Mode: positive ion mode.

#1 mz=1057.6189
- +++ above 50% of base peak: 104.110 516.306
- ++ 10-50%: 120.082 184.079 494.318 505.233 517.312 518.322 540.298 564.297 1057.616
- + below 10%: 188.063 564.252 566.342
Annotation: Probably LPC 18:3, C26H48NO7P, as [2M+Na]+. Another ion of the same compound would help confirm this. Retention time: 370 s.

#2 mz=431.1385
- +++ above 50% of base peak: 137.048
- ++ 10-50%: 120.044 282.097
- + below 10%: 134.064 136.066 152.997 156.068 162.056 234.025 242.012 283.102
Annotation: Candidate ion formulas, none certain: C20H28KN2O4S+ 0.86. If right, neutral C20H28N2O4S, [M+K]+. Assuming C20H28KN2O4S+: peaks explained: 282.097 C17H16NOS+, 162.056 C9H8NO2+, 152.997 C2H5N2O4S+, 137.048 C5H10KN2+, 134.064 C5H12NOS+, 120.044 C7H6NO+. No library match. Retention time: 64 s.

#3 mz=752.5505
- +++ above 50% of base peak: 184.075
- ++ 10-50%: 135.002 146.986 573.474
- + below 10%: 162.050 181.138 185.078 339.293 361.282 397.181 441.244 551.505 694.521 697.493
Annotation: Tentative composition C43H79NO7P+. Retention time: 486 s.
Peaks: 146.986 C4H4O4P+ | 441.244 C23H38O6P+ | 551.505 C35H67O4+ | 694.521 C40H73NO6P+ loss of C3H6O

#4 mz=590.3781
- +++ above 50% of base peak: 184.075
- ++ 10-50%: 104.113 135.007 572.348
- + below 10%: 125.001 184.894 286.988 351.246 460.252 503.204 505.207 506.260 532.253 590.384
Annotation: Probably PC 22:2, C30H56NO8P, as [M+H]+. Retention time: 419 s.
Peaks: 572.348 C30H53O8P+• | 590.384 precursor

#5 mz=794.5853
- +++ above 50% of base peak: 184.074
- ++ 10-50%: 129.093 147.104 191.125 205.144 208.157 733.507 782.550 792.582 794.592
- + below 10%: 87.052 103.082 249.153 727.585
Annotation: Tentative composition C42H85NO10P+. Likely class: Glycerophospholipids. Retention time: 549 s.
Peaks: 147.104 C10H13N+• | 205.144 C10H21O4+ | 727.585 C39H84O9P+ loss of C3HNO | 794.592 precursor

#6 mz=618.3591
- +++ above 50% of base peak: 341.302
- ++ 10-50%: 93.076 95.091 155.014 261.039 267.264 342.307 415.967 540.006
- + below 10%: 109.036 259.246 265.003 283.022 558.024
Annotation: Tentative composition C27H57NO12P+. Retention time: 455 s.

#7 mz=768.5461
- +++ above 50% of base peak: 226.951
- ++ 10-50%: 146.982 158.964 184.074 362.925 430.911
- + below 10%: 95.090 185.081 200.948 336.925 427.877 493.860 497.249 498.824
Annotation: Tentative composition C43H79NO8P+. Much of the strong signal is not assigned to this ion. Retention time: 795 s.

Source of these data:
Organism or sample type: Mus musculus
Instrument: maXis 4G
Extract: methanol-water (7:3)
Material: liver
Treatment: glycocholic acid gavage
Study: Bile acids gavage experiment
